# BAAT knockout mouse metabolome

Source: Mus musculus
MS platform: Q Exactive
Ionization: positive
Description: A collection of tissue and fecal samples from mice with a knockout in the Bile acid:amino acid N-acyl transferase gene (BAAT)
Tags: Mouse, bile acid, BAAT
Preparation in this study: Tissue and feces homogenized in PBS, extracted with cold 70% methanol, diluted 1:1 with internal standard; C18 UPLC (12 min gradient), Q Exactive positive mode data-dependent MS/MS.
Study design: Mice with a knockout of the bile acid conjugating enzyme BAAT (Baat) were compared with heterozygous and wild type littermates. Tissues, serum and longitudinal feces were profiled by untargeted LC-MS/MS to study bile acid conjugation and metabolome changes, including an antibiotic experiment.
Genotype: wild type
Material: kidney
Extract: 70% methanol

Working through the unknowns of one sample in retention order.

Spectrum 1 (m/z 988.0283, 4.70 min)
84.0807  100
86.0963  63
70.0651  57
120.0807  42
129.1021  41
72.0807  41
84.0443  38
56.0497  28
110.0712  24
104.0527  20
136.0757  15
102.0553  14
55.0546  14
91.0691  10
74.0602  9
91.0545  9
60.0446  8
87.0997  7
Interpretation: Low-mass fragments fit 136.0757 C8H10NO+, 129.1021 C6H13N2O+, 120.0807 C8H10N+, 110.0712 C5H8N3+, 102.0553 C4H8NO2+, 91.0545 C7H7+, 86.0963 C5H12N+, 84.0807 C5H10N+, 84.0443 C4H6NO+, 74.0602 C3H8NO+, 72.0807 C4H10N+, 70.0651 C4H8N+, 60.0446 C2H6NO+, 56.0497 C3H6N+, 55.0546 C4H7+.

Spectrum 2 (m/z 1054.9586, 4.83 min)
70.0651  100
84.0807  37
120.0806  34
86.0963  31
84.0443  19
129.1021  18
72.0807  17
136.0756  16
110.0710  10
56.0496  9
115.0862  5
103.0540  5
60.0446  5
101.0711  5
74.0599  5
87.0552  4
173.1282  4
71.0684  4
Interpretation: Low-mass fragments fit 136.0756 C8H10NO+, 129.1021 C6H13N2O+, 120.0806 C8H10N+, 115.0862 C5H11N2O+, 110.0710 C5H8N3+, 86.0963 C5H12N+, 84.0807 C5H10N+, 84.0443 C4H6NO+, 72.0807 C4H10N+, 70.0651 C4H8N+, 56.0496 C3H6N+.

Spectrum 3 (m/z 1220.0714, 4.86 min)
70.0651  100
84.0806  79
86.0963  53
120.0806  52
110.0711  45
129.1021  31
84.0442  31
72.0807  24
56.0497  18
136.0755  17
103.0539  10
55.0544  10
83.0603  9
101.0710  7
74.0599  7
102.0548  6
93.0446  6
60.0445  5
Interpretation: Low-mass fragments fit 136.0755 C8H10NO+, 129.1021 C6H13N2O+, 120.0806 C8H10N+, 110.0711 C5H8N3+, 103.0539 C8H7+, 102.0548 C4H8NO2+, 101.0710 C4H9N2O+, 93.0446 C5H5N2+, 86.0963 C5H12N+, 84.0806 C5H10N+, 84.0442 C4H6NO+, 83.0603 C4H7N2+, 74.0599 C3H8NO+, 72.0807 C4H10N+, 70.0651 C4H8N+, 60.0445 C2H6NO+, 56.0497 C3H6N+, 55.0544 C4H7+.

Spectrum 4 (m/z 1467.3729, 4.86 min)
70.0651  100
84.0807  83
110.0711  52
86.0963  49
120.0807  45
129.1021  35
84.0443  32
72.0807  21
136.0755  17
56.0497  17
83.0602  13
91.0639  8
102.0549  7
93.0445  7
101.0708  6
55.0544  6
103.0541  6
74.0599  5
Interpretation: Low-mass fragments fit 136.0755 C8H10NO+, 129.1021 C6H13N2O+, 120.0807 C8H10N+, 110.0711 C5H8N3+, 103.0541 C8H7+, 102.0549 C4H8NO2+, 101.0708 C4H9N2O+, 93.0445 C5H5N2+, 86.0963 C5H12N+, 84.0807 C5H10N+, 84.0443 C4H6NO+, 83.0602 C4H7N2+, 74.0599 C3H8NO+, 72.0807 C4H10N+, 70.0651 C4H8N+, 56.0497 C3H6N+, 55.0544 C4H7+.

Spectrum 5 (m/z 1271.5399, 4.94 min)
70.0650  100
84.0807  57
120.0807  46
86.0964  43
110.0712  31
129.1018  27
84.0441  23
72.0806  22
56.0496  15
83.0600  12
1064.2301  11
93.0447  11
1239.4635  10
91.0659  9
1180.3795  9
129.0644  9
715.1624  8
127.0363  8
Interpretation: Low-mass fragments fit 120.0807 C8H10N+, 110.0712 C5H8N3+, 93.0447 C5H5N2+, 86.0964 C5H12N+, 84.0807 C5H10N+, 84.0441 C4H6NO+, 83.0600 C4H7N2+, 72.0806 C4H10N+, 70.0650 C4H8N+, 56.0496 C3H6N+.

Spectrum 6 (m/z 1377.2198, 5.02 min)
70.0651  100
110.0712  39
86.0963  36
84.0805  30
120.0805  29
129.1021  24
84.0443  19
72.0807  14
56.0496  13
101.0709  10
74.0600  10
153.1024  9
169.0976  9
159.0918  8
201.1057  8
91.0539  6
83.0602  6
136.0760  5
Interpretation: Low-mass fragments fit 159.0918 C10H11N2+, 153.1024 C8H13N2O+, 136.0760 C8H10NO+, 129.1021 C6H13N2O+, 120.0805 C8H10N+, 110.0712 C5H8N3+, 101.0709 C4H9N2O+, 91.0539 C7H7+, 86.0963 C5H12N+, 84.0805 C5H10N+, 84.0443 C4H6NO+, 83.0602 C4H7N2+, 74.0600 C3H8NO+, 72.0807 C4H10N+, 70.0651 C4H8N+, 56.0496 C3H6N+.

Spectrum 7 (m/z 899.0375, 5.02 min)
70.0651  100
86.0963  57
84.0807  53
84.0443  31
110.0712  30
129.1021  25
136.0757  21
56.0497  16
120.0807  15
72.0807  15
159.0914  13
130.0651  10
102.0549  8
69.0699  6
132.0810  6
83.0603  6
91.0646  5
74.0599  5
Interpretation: Low-mass fragments fit 159.0914 C10H11N2+, 136.0757 C8H10NO+, 132.0810 C9H10N+, 130.0651 C9H8N+, 129.1021 C6H13N2O+, 120.0807 C8H10N+, 110.0712 C5H8N3+, 102.0549 C4H8NO2+, 86.0963 C5H12N+, 84.0807 C5H10N+, 84.0443 C4H6NO+, 83.0603 C4H7N2+, 72.0807 C4H10N+, 70.0651 C4H8N+, 69.0699 C5H9+, 56.0497 C3H6N+.

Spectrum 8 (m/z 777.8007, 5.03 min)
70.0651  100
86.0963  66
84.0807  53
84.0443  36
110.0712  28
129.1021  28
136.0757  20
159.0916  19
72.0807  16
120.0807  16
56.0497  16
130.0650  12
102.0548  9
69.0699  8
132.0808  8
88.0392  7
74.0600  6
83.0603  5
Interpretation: Low-mass fragments fit 159.0916 C10H11N2+, 136.0757 C8H10NO+, 132.0808 C9H10N+, 130.0650 C9H8N+, 129.1021 C6H13N2O+, 120.0807 C8H10N+, 110.0712 C5H8N3+, 102.0548 C4H8NO2+, 88.0392 C3H6NO2+, 86.0963 C5H12N+, 84.0807 C5H10N+, 84.0443 C4H6NO+, 83.0603 C4H7N2+, 74.0600 C3H8NO+, 72.0807 C4H10N+, 70.0651 C4H8N+, 69.0699 C5H9+, 56.0497 C3H6N+.

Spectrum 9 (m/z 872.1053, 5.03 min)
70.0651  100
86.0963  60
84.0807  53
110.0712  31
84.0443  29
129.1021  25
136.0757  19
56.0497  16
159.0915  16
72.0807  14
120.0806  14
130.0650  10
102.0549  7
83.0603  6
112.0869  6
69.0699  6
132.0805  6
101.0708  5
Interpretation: Low-mass fragments fit 159.0915 C10H11N2+, 136.0757 C8H10NO+, 132.0805 C9H10N+, 130.0650 C9H8N+, 129.1021 C6H13N2O+, 120.0806 C8H10N+, 112.0869 C5H10N3+, 110.0712 C5H8N3+, 102.0549 C4H8NO2+, 101.0708 C4H9N2O+, 86.0963 C5H12N+, 84.0807 C5H10N+, 84.0443 C4H6NO+, 83.0603 C4H7N2+, 72.0807 C4H10N+, 70.0651 C4H8N+, 69.0699 C5H9+, 56.0497 C3H6N+.

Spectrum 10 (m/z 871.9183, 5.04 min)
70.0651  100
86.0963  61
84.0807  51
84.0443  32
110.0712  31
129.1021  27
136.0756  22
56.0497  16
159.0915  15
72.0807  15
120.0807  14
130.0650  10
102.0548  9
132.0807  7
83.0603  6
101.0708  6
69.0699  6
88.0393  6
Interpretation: Low-mass fragments fit 159.0915 C10H11N2+, 136.0756 C8H10NO+, 132.0807 C9H10N+, 130.0650 C9H8N+, 129.1021 C6H13N2O+, 120.0807 C8H10N+, 110.0712 C5H8N3+, 102.0548 C4H8NO2+, 101.0708 C4H9N2O+, 88.0393 C3H6NO2+, 86.0963 C5H12N+, 84.0807 C5H10N+, 84.0443 C4H6NO+, 83.0603 C4H7N2+, 72.0807 C4H10N+, 70.0651 C4H8N+, 69.0699 C5H9+, 56.0497 C3H6N+.

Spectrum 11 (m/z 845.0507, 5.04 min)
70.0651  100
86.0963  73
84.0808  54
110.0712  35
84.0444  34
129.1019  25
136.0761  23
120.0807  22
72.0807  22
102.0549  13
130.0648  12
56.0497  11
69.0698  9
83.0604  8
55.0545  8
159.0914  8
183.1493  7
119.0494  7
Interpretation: Low-mass fragments fit 159.0914 C10H11N2+, 136.0761 C8H10NO+, 130.0648 C9H8N+, 120.0807 C8H10N+, 110.0712 C5H8N3+, 102.0549 C4H8NO2+, 86.0963 C5H12N+, 84.0808 C5H10N+, 84.0444 C4H6NO+, 83.0604 C4H7N2+, 72.0807 C4H10N+, 70.0651 C4H8N+, 69.0698 C5H9+, 56.0497 C3H6N+, 55.0545 C4H7+.

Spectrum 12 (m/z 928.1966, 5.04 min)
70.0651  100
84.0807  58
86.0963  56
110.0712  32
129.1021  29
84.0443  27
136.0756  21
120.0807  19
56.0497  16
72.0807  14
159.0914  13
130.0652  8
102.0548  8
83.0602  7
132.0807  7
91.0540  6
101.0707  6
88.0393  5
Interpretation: Low-mass fragments fit 159.0914 C10H11N2+, 136.0756 C8H10NO+, 132.0807 C9H10N+, 130.0652 C9H8N+, 129.1021 C6H13N2O+, 120.0807 C8H10N+, 110.0712 C5H8N3+, 102.0548 C4H8NO2+, 101.0707 C4H9N2O+, 91.0540 C7H7+, 88.0393 C3H6NO2+, 86.0963 C5H12N+, 84.0807 C5H10N+, 84.0443 C4H6NO+, 83.0602 C4H7N2+, 72.0807 C4H10N+, 70.0651 C4H8N+, 56.0497 C3H6N+.

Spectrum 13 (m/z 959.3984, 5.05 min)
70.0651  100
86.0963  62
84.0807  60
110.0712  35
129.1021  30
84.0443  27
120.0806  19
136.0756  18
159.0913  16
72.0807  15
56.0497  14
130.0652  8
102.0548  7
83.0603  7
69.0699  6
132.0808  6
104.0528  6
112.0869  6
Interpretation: Low-mass fragments fit 159.0913 C10H11N2+, 136.0756 C8H10NO+, 132.0808 C9H10N+, 130.0652 C9H8N+, 129.1021 C6H13N2O+, 120.0806 C8H10N+, 110.0712 C5H8N3+, 102.0548 C4H8NO2+, 86.0963 C5H12N+, 84.0807 C5H10N+, 84.0443 C4H6NO+, 83.0603 C4H7N2+, 72.0807 C4H10N+, 70.0651 C4H8N+, 69.0699 C5H9+, 56.0497 C3H6N+.

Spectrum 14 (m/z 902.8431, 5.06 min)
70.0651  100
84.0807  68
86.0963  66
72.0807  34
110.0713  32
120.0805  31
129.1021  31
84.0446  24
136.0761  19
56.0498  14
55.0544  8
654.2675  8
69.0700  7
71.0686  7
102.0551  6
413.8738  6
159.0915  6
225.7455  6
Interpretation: Low-mass fragments fit 159.0915 C10H11N2+, 136.0761 C8H10NO+, 129.1021 C6H13N2O+, 120.0805 C8H10N+, 102.0551 C4H8NO2+, 86.0963 C5H12N+, 84.0807 C5H10N+, 84.0446 C4H6NO+, 72.0807 C4H10N+, 70.0651 C4H8N+, 69.0700 C5H9+, 56.0498 C3H6N+, 55.0544 C4H7+.

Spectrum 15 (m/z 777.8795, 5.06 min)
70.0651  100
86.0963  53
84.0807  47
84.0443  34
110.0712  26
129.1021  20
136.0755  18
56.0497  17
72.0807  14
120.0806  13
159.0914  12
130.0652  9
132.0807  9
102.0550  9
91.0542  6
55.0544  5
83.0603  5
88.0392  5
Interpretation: Low-mass fragments fit 159.0914 C10H11N2+, 136.0755 C8H10NO+, 132.0807 C9H10N+, 130.0652 C9H8N+, 129.1021 C6H13N2O+, 120.0806 C8H10N+, 110.0712 C5H8N3+, 102.0550 C4H8NO2+, 91.0542 C7H7+, 88.0392 C3H6NO2+, 86.0963 C5H12N+, 84.0807 C5H10N+, 84.0443 C4H6NO+, 83.0603 C4H7N2+, 72.0807 C4H10N+, 70.0651 C4H8N+, 56.0497 C3H6N+, 55.0544 C4H7+.

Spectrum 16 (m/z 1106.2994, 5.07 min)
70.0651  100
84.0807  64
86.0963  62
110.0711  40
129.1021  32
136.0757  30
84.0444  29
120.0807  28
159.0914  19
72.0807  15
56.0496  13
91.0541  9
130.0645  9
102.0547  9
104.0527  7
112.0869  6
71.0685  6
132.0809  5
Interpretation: Low-mass fragments fit 159.0914 C10H11N2+, 136.0757 C8H10NO+, 132.0809 C9H10N+, 130.0645 C9H8N+, 129.1021 C6H13N2O+, 120.0807 C8H10N+, 112.0869 C5H10N3+, 110.0711 C5H8N3+, 102.0547 C4H8NO2+, 91.0541 C7H7+, 86.0963 C5H12N+, 84.0807 C5H10N+, 84.0444 C4H6NO+, 72.0807 C4H10N+, 70.0651 C4H8N+, 56.0496 C3H6N+.

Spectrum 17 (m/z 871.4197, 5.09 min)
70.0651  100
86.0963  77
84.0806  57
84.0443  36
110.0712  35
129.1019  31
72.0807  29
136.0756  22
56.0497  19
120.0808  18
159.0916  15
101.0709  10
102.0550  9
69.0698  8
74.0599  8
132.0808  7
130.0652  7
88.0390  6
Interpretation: Low-mass fragments fit 159.0916 C10H11N2+, 136.0756 C8H10NO+, 132.0808 C9H10N+, 130.0652 C9H8N+, 120.0808 C8H10N+, 110.0712 C5H8N3+, 102.0550 C4H8NO2+, 101.0709 C4H9N2O+, 88.0390 C3H6NO2+, 86.0963 C5H12N+, 84.0806 C5H10N+, 84.0443 C4H6NO+, 74.0599 C3H8NO+, 72.0807 C4H10N+, 70.0651 C4H8N+, 69.0698 C5H9+, 56.0497 C3H6N+.

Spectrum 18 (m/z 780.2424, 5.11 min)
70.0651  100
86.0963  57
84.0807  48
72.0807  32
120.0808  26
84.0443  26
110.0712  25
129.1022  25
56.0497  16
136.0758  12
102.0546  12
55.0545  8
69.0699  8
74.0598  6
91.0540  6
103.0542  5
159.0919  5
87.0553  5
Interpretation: Low-mass fragments fit 159.0919 C10H11N2+, 136.0758 C8H10NO+, 129.1022 C6H13N2O+, 120.0808 C8H10N+, 110.0712 C5H8N3+, 103.0542 C8H7+, 102.0546 C4H8NO2+, 91.0540 C7H7+, 86.0963 C5H12N+, 84.0807 C5H10N+, 84.0443 C4H6NO+, 74.0598 C3H8NO+, 72.0807 C4H10N+, 70.0651 C4H8N+, 69.0699 C5H9+, 56.0497 C3H6N+, 55.0545 C4H7+.

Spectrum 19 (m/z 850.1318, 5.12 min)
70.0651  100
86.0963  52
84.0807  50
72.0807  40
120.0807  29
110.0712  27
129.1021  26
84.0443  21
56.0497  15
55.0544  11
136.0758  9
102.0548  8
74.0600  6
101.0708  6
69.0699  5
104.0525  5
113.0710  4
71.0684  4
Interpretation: Low-mass fragments fit 136.0758 C8H10NO+, 129.1021 C6H13N2O+, 120.0807 C8H10N+, 110.0712 C5H8N3+, 102.0548 C4H8NO2+, 101.0708 C4H9N2O+, 86.0963 C5H12N+, 84.0807 C5H10N+, 84.0443 C4H6NO+, 74.0600 C3H8NO+, 72.0807 C4H10N+, 70.0651 C4H8N+, 69.0699 C5H9+, 56.0497 C3H6N+, 55.0544 C4H7+.

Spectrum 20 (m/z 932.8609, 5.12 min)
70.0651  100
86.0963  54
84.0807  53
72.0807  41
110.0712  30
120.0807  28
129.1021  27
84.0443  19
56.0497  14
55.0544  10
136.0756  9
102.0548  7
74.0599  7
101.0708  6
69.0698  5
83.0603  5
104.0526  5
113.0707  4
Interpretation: Low-mass fragments fit 136.0756 C8H10NO+, 129.1021 C6H13N2O+, 120.0807 C8H10N+, 110.0712 C5H8N3+, 102.0548 C4H8NO2+, 101.0708 C4H9N2O+, 86.0963 C5H12N+, 84.0807 C5H10N+, 84.0443 C4H6NO+, 74.0599 C3H8NO+, 72.0807 C4H10N+, 70.0651 C4H8N+, 56.0497 C3H6N+, 55.0544 C4H7+.

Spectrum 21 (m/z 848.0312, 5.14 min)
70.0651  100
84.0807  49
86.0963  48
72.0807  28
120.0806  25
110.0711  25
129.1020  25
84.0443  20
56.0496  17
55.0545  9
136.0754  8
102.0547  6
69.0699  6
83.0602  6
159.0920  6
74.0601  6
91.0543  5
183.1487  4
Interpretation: Low-mass fragments fit 159.0920 C10H11N2+, 136.0754 C8H10NO+, 129.1020 C6H13N2O+, 120.0806 C8H10N+, 110.0711 C5H8N3+, 102.0547 C4H8NO2+, 91.0543 C7H7+, 86.0963 C5H12N+, 84.0807 C5H10N+, 84.0443 C4H6NO+, 83.0602 C4H7N2+, 74.0601 C3H8NO+, 72.0807 C4H10N+, 70.0651 C4H8N+, 69.0699 C5H9+, 56.0496 C3H6N+, 55.0545 C4H7+.

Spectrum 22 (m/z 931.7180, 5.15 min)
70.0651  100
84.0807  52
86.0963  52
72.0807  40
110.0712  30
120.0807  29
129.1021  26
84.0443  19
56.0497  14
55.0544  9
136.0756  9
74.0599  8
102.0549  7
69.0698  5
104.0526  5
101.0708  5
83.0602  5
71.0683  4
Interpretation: Low-mass fragments fit 136.0756 C8H10NO+, 129.1021 C6H13N2O+, 120.0807 C8H10N+, 110.0712 C5H8N3+, 102.0549 C4H8NO2+, 86.0963 C5H12N+, 84.0807 C5H10N+, 84.0443 C4H6NO+, 74.0599 C3H8NO+, 72.0807 C4H10N+, 70.0651 C4H8N+, 69.0698 C5H9+, 56.0497 C3H6N+, 55.0544 C4H7+.

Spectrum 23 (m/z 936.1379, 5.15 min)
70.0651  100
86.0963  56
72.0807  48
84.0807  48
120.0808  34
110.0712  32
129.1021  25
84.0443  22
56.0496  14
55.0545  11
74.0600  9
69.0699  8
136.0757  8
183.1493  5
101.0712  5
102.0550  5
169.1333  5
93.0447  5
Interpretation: Low-mass fragments fit 136.0757 C8H10NO+, 129.1021 C6H13N2O+, 120.0808 C8H10N+, 110.0712 C5H8N3+, 102.0550 C4H8NO2+, 101.0712 C4H9N2O+, 86.0963 C5H12N+, 84.0807 C5H10N+, 84.0443 C4H6NO+, 74.0600 C3H8NO+, 72.0807 C4H10N+, 70.0651 C4H8N+, 69.0699 C5H9+, 56.0496 C3H6N+, 55.0545 C4H7+.

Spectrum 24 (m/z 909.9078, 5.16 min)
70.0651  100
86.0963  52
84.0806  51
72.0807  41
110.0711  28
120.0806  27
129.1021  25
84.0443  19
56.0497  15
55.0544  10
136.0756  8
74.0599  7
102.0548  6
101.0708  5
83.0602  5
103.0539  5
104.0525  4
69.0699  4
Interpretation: Low-mass fragments fit 136.0756 C8H10NO+, 129.1021 C6H13N2O+, 120.0806 C8H10N+, 110.0711 C5H8N3+, 102.0548 C4H8NO2+, 101.0708 C4H9N2O+, 86.0963 C5H12N+, 84.0806 C5H10N+, 84.0443 C4H6NO+, 83.0602 C4H7N2+, 74.0599 C3H8NO+, 72.0807 C4H10N+, 70.0651 C4H8N+, 56.0497 C3H6N+, 55.0544 C4H7+.

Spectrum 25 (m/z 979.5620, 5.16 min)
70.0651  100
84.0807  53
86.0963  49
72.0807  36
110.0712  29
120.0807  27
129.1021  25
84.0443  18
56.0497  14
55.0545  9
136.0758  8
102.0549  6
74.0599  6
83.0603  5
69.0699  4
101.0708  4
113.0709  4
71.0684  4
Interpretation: Low-mass fragments fit 136.0758 C8H10NO+, 129.1021 C6H13N2O+, 120.0807 C8H10N+, 110.0712 C5H8N3+, 102.0549 C4H8NO2+, 86.0963 C5H12N+, 84.0807 C5H10N+, 84.0443 C4H6NO+, 74.0599 C3H8NO+, 72.0807 C4H10N+, 70.0651 C4H8N+, 56.0497 C3H6N+, 55.0545 C4H7+.
